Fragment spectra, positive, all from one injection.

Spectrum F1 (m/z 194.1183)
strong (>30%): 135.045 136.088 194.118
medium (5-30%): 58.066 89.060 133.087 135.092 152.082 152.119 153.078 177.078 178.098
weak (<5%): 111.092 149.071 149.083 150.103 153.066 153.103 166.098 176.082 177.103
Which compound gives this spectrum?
Ion formula probably C11H16NO2+. A better scan would help confirm this. RT 6.6 min.

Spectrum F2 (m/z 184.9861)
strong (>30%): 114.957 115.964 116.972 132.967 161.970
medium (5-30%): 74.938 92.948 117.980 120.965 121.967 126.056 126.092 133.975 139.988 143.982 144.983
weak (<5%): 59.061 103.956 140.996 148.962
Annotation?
Reads as inorganic or metal-containing ion. (p = 0.80). RT 6.6 min.

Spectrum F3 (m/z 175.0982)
strong (>30%): 175.098 [precursor]
medium (5-30%): 134.072 [C7H8N3+ (C2H3N lost)] 135.056 135.067 [C6H7N4+ (C3H4 lost)] 148.088 [C8H10N3+ (HCN lost)] 158.072 [C9H8N3+ (NH3 lost)]
weak (<5%): 64.082 93.045 [C5H5N2+ (C4H6N2 lost)] 97.871 125.963 130.033 133.076 [C8H9N2+ (CH2N2 lost)] 147.092 148.076 [C7H8N4+•] 149.091 159.067 [C8H7N4+ (CH4 lost)]
Best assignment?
The ion is C9H11N4+. A better scan would help confirm this. (p = 0.97). RT 6.6 min.

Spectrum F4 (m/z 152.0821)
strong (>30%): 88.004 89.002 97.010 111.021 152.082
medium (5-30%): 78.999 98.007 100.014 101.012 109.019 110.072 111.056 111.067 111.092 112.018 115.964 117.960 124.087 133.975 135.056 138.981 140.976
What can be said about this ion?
Ion formula probably C7H10N3O+. A better scan would help confirm this. Some main peaks are unassigned, so the spectrum may be mixed. RT 6.6 min.

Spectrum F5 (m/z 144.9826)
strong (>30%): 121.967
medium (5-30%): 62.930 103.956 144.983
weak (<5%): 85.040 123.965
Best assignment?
Reads as inorganic or metal-containing ion. (p = 0.80). RT 6.6 min.

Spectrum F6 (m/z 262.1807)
strong (>30%): 262.180 [precursor]
medium (5-30%): 58.066 [C3H8N+] 189.091 [C12H13O2+ (C4H11N lost)]
weak (<5%): 87.040 121.869 149.977 247.723
Annotation?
Ion C16H24NO2+, likely [M+H]+ of C16H23NO2; structure open. (p = 0.80). RT 6.6 min.
Chance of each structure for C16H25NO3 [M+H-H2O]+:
  Axomadol, COc1cccc(C2(O)CC(O)CCC2CN(C)C)c1, p=13%
  something else, p=87%

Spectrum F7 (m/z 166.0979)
strong (>30%): 124.087 [C6H10N3+ (C2H2O lost)] 125.083 166.098 [precursor]
medium (5-30%): 125.071 [C6H9N2O+ (C2H3N lost)] 125.090 126.067 [C5H8N3O+ (C3H4 lost)] 149.071 [C8H9N2O+ (NH3 lost)] 150.066 [C7H8N3O+ (CH4 lost)]
weak (<5%): 59.061 [C2H7N2+ (C6H5NO lost)] 149.083
Which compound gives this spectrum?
Ion C8H12N3O+, likely [M+H]+ of C8H11N3O; structure open. (p = 0.88). RT 6.6 min.
Chance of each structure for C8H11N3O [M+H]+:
  N-(2,5-dimethylpyrimidin-4-yl)acetamide, CC(=O)Nc1nc(C)ncc1C (in silico), p=9%
  CC(=O)Nc1cnc(C)nc1C (in silico), p=4%
  CC(=O)Nc1nc(C)cnc1C (in silico), p=4%
  something else, p=83%

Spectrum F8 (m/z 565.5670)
strong (>30%): 281.295 [C18H37N2+] 282.280 [C18H36NO+] 309.327 [C20H41N2+] 310.311 [C20H40NO+]
medium (5-30%): 283.283 299.306 [C18H39N2O+] 311.314 327.337 [C20H43N2O+] 565.568 [precursor]
weak (<5%): 300.309 328.341
Annotation?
Likely N-[2-(hexadecanoylamino)ethyl]octadecanamide, CCCCCCCCCCCCCCCCCC(=O)NCCNC(=O)CCCCCCCCCCCCCCC or a close isomer (C36H72N2O2, [M+H]+). Likely class: Fatty Acyls. (p = 0.73). RT 6.6 min.
Chance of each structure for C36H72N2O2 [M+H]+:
  N-[2-(hexadecanoylamino)ethyl]octadecanamide, CCCCCCCCCCCCCCCCCC(=O)NCCNC(=O)CCCCCCCCCCCCCCC, p=73%
  something else, p=27%

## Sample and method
Organism or sample type: Mus musculus
MS platform: Q Exactive
Material: blood plasma
Time: 10 weeks
Project: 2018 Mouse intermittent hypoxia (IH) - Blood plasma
